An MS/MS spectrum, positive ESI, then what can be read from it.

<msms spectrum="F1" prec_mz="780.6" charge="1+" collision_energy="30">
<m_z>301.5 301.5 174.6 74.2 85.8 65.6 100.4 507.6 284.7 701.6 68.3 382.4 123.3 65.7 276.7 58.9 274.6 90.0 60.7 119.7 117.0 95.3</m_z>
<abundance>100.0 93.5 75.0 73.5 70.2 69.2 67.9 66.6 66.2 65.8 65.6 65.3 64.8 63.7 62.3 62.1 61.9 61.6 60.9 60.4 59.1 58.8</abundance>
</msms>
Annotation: Composition C42H80NNaO8P+; not identified further. Another ion of the same compound would help confirm this. tR 767 s.

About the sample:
MS platform: Thermo Q Exactive HF-X Orbitrap
Method: reversed phase C30, polarity switching
Run type: pooled QC
This injection: sec fraction: QC Pool; sample source: Plasma VLDL Fraction; material: Blood (plasma)
Title: Lipidomics characterization from plasma VLDL fractions isolated from human PNPLA3 wild type and human PNPLA3(I148M) knock in mice.
